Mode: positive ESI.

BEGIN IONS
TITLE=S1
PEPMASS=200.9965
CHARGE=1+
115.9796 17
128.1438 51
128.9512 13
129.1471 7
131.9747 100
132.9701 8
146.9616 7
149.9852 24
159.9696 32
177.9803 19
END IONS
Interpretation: Likely inorganic or metal-containing ion. Eluted at 5.5 min.

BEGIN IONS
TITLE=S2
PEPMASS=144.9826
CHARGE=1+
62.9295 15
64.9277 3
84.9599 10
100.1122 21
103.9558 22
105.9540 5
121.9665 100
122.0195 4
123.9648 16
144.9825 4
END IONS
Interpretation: Likely inorganic or metal-containing ion. Eluted at 5.0 min.

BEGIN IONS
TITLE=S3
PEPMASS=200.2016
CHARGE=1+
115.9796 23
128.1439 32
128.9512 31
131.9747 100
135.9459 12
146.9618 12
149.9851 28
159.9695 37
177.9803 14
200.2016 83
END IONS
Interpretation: The ion is C12H26NO+. A better scan would help confirm this. Some main peaks are unassigned, so the spectrum may be mixed. Eluted at 5.1 min.

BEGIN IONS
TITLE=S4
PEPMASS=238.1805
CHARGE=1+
57.0704 100 C4H9+
60.0449 6
89.0599 8
90.9768 11
137.0601 6 C8H9O2+
146.0605 6
147.0684 7
151.0760 13 C9H11O2+ loss of C5H13N
165.0914 50 C10H13O2+ loss of C4H11N
221.1536 21 C14H21O2+ loss of NH3
END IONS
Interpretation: Tentatively 2,6-Di-tert-butyl-1,4-benzoquinone, CC(C)(C)C1=CC(=O)C=C(C(C)(C)C)C1=O (C14H20O2, [M+NH4]+). Eluted at 5.3 min.
Candidates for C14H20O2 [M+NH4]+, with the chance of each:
  2,6-Di-tert-butyl-1,4-benzoquinone, CC(C)(C)C1=CC(=O)C=C(C(C)(C)C)C1=O 62%
  CC(C)(C)C1=CC(=O)C(C(C)(C)C)=CC1=O 12%
  something else 26%

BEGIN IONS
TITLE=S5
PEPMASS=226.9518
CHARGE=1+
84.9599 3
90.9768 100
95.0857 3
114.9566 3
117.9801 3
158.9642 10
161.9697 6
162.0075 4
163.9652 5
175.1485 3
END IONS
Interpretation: Reads as salt cluster ion (C3H3O6Na4+). Eluted at 5.2 min.

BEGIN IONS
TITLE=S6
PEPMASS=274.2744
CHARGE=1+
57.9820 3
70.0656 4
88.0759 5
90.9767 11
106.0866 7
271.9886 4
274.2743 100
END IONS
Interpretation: The ion is C16H36NO2+. Eluted at 4.9 min.

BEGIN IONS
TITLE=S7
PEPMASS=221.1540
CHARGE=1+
57.0704 100 C4H9+ from *C(C)(C)C
58.0657 36
90.9768 43
91.0543 11 C7H7+
111.9686 7
119.0495 44 C8H7O+
135.0443 11 C8H7O2+ loss of C6H14
163.0392 10
165.0912 21 C10H13O2+ from *C1=CC(=O)C=C(C(C)(C)C)C1=O
178.1230 42
END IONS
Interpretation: [M+H]+ of C14H20O2, probably 2,6-Di-tert-butyl-1,4-benzoquinone, CC(C)(C)C1=CC(=O)C=C(C(C)(C)C)C1=O. Eluted at 5.3 min.
Candidates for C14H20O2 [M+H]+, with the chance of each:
  2,6-Di-tert-butyl-1,4-benzoquinone, CC(C)(C)C1=CC(=O)C=C(C(C)(C)C)C1=O 83%
  CC(C)(C)C1=CC(=O)C(C(C)(C)C)=CC1=O 7%
  something else 10%

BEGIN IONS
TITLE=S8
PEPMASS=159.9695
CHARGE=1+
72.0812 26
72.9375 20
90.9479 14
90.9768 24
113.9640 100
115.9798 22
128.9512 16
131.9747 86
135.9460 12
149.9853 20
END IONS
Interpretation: Likely inorganic or metal-containing ion. Eluted at 5.1 min.

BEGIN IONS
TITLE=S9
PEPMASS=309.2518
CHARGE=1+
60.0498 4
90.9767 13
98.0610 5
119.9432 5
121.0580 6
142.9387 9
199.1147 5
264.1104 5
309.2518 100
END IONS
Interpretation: Ion formula probably C16H34N2NaO2+. This ion alone may not settle the call. Eluted at 5.1 min.

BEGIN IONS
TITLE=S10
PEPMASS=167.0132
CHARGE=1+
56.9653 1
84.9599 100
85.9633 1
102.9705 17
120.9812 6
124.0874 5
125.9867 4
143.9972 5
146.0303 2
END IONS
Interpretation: Likely inorganic or metal-containing ion. Eluted at 5.1 min.

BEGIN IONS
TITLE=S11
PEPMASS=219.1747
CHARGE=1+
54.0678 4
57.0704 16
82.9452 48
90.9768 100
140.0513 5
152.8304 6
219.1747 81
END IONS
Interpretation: Ion formula probably C15H23O+. Some main peaks are unassigned, so the spectrum may be mixed. Eluted at 5.2 min.

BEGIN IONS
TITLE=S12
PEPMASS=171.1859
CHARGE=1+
72.0448 8
72.0812 9 C4H10N+ loss of C6H13N
88.9527 12
89.0710 13
100.1122 100 C6H14N+ loss of C4H9N
113.1076 15 C6H13N2+ loss of C4H10
142.1469 54
148.9774 8
150.0143 8
171.1859 16 precursor
END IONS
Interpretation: Likely formula C10H22N2 ([M+H]+, ion C10H23N2+). Eluted at 5.0 min.
Candidates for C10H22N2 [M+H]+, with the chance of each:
  N,N,N',N'-tetraethylethene-1,2-diamine, CCN(C=CN(CC)CC)CC 17%
  something else 83%

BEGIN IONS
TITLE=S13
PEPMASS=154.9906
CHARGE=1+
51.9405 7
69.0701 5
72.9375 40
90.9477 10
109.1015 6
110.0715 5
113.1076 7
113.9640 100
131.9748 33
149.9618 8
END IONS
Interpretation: Likely inorganic or metal-containing ion. Eluted at 5.4 min.

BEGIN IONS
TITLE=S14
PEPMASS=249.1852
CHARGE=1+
51.0048 1
54.9515 1
57.0704 13 C4H9+ from *C(C)(C)C
90.8906 1
95.9845 1
137.0602 11 C8H9O2+
193.1230 54 C12H17O2+ from *c1cc(C(C)=O)cc(C(C)(C)C)c1O
194.1264 7
226.9551 1
249.1852 100 precursor
END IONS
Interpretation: [M+H]+ of C16H24O2, probably 3',5'-Bis(tert-butyl)-4'-hydroxyacetophenone, CC(=O)c1cc(C(C)(C)C)c(O)c(C(C)(C)C)c1. Eluted at 5.4 min.
Candidates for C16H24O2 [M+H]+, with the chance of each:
  3',5'-Bis(tert-butyl)-4'-hydroxyacetophenone, CC(=O)c1cc(C(C)(C)C)c(O)c(C(C)(C)C)c1 75%
  1-(3,5-ditert-butyl-2-hydroxyphenyl)ethanone, CC(=O)c1cc(C(C)(C)C)cc(C(C)(C)C)c1O 3%
  7-tert-butyl-2,2,8-trimethyl-3,4-dihydrochromen-6-ol, Cc1c2c(cc(O)c1C(C)(C)C)CCC(C)(C)O2 3%
  something else 19%

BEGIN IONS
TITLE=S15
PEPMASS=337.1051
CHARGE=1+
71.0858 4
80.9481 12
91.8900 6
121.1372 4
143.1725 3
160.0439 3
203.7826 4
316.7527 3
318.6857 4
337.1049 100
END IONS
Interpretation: Ion formula probably C18H18NaO5+. This ion alone may not settle the call. Eluted at 5.0 min.

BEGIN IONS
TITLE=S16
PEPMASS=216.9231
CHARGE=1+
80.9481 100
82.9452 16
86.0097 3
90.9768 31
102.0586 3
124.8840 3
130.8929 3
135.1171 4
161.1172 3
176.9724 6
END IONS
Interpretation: Reads as salt cluster ion (C2O2ClF3Na3+). Eluted at 5.5 min.

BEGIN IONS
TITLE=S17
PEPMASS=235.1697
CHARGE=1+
57.0704 18 C4H9+ from *C(C)(C)C
90.9770 4
91.8889 3
98.9190 3
107.0856 3 C8H11+
123.0445 4 C7H7O2+
172.9780 4
179.1070 30 C11H15O2+ from *c1cc(C=O)cc(C(C)(C)C)c1O
180.1105 3
235.1695 100 precursor
END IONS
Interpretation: [M+H]+ of C15H22O2, probably 3,5-Ditert-butyl-4-hydroxybenzaldehyde, CC(C)(C)c1cc(C=O)cc(C(C)(C)C)c1O. Eluted at 5.4 min.
Candidates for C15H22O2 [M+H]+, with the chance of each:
  3,5-Ditert-butyl-4-hydroxybenzaldehyde, CC(C)(C)c1cc(C=O)cc(C(C)(C)C)c1O 83%
  3,5-Di-tert-butylsalicylaldehyde, CC(C)(C)c1cc(C=O)c(O)c(C(C)(C)C)c1 8%
  something else 9%

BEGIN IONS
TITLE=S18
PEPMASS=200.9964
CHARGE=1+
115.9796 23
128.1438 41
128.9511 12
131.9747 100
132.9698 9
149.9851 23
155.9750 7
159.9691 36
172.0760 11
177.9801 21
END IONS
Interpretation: Likely inorganic or metal-containing ion. Eluted at 4.8 min.

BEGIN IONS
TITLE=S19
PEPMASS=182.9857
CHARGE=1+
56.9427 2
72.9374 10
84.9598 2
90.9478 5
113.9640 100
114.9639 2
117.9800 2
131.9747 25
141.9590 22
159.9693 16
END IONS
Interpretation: Likely inorganic or metal-containing ion. Eluted at 5.0 min.

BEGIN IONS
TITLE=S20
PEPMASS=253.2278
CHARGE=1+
69.0703 11 C5H9+
73.0400 10 C2H5N2O+
81.0701 13 C6H9+
95.0857 9 C7H11+
109.1014 18 C8H13+
123.1171 8 C9H15+
193.1959 11 C14H25+ loss of CH4N2O
210.2224 22 C14H28N+ loss of HNCO
212.2375 10
253.2276 100 precursor
END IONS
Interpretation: The ion is C15H29N2O+. A better scan would help confirm this. Eluted at 5.1 min.
Candidates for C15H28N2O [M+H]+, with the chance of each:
  CC(C)C=C1CCCCC1N(C)C(=O)NC(C)C 21%
  2-[2-[(E)-dec-4-enyl]-1,2-dihydroimidazol-3-yl]ethanol, CCCCCC=CCCCC1NC=CN1CCO 7%
  2-[2-[(E)-dec-8-enyl]-1,2-dihydroimidazol-3-yl]ethanol, CC=CCCCCCCCC1NC=CN1CCO 5%
  CC(C)(CNC(C1CCCCC1)C1CC1)C(N)=O 3%
  something else 64%

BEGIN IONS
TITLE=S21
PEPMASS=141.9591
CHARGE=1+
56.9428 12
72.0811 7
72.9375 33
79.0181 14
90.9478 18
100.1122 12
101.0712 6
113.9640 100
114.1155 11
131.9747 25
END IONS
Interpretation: Likely inorganic or metal-containing ion. Eluted at 5.3 min.

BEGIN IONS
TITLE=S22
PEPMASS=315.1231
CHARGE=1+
90.0107 4
91.8894 4
105.0337 12 C7H5O+
149.0600 100 C9H9O2+
150.0634 10
246.1094 4
259.2269 4
275.2107 5
279.2327 6
296.2321 5
END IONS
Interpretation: Tentatively Diethylene glycol dibenzoate, O=C(OCCOCCOC(=O)c1ccccc1)c1ccccc1 (C18H18O5, [M+H]+). A better scan would help confirm this. Eluted at 5.0 min.
Candidates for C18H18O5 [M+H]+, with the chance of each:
  Diethylene glycol dibenzoate, O=C(OCCOCCOC(=O)c1ccccc1)c1ccccc1 57%
  something else 43%

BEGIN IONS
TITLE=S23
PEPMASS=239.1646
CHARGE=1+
57.0704 11 C4H9+
69.0703 14 C5H9+
83.0858 14 C6H11+
90.9766 18
95.0858 10 C7H11+
121.1014 10 C9H13+
147.0684 14
179.1436 100 C12H19O+ loss of C2H4O2
180.1469 18
239.1648 29 precursor
END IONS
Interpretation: Ion formula probably C14H23O3+. Eluted at 5.3 min.
Candidates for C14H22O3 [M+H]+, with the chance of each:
  (4,4,6,7-tetramethyl-2-oxo-7-bicyclo[4.2.0]octanyl) acetate, CC(=O)OC1(C)CC2C(=O)CC(C)(C)CC21C 10%
  CC(=O)OC1C(=O)CCC2(C)CCCCC12C 7%
  2-acetyl-5-hexylcyclohexane-1,3-dione, CCCCCCC1CC(=O)C(C(C)=O)C(=O)C1 3%
  something else 80%

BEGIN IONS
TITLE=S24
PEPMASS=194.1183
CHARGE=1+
58.0657 17 C3H8N+
89.0599 13
113.9640 15
126.9725 8
131.9515 9
135.0445 49 C8H7O2+ loss of C3H9N
135.1173 18 C10H15+ loss of CHNO2
149.9620 15
172.9781 11
194.1183 100 precursor
END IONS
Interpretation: Likely formula C11H15NO2 ([M+H]+, ion C11H16NO2+). A better scan would help confirm this. Eluted at 5.2 min.

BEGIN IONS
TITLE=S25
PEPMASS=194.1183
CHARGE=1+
58.0657 17 C3H8N+
89.0598 8
125.9644 9
130.0173 10
131.9513 8
135.0445 44 C8H7O2+ loss of C3H9N
135.1172 14 C10H15+ loss of CHNO2
149.9618 12
172.9778 11
194.1182 100 precursor
END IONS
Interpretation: Likely formula C11H15NO2 ([M+H]+, ion C11H16NO2+). A better scan would help confirm this. Eluted at 4.8 min.

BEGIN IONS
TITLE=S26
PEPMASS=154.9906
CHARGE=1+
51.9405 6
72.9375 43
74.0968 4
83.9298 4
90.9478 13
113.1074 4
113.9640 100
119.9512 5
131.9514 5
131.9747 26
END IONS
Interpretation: Likely inorganic or metal-containing ion. Eluted at 5.1 min.

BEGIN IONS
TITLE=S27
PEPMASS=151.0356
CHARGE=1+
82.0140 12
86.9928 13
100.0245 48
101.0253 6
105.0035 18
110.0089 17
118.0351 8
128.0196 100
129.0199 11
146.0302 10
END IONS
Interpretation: Reads as magnesium adduct ion (MgC5H7N2O2+). Eluted at 5.0 min.

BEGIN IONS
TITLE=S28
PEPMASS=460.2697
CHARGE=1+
50.9108 3
69.0338 6 C4H5O+
71.0629 4
78.0604 4
119.0858 100 C9H11+
120.0892 12
135.0809 31 C9H11O+
136.0841 5
143.1632 5
END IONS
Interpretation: Ion formula probably C26H38NO6+. A better scan would help confirm this. Eluted at 4.9 min.

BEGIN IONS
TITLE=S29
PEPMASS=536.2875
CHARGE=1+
67.0547 34 C5H7+
81.0702 56 C6H9+
95.0857 62 C7H11+
109.1015 40 C8H13+
121.1016 17 C9H13+
133.0652 24 C9H9O+
147.0808 24 C10H11O+
151.0393 100 C8H7O3+
191.0709 16 C11H11O3+
325.2168 33 C22H29O2+
END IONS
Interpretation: Likely formula C28H38O9 ([M+NH4]+, ion C28H42NO9+). Eluted at 5.2 min.

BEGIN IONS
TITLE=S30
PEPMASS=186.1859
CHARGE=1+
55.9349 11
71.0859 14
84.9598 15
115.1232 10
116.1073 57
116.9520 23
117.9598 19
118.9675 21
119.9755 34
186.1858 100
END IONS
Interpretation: Likely formula C11H23NO ([M+H]+, ion C11H24NO+). Eluted at 4.8 min.
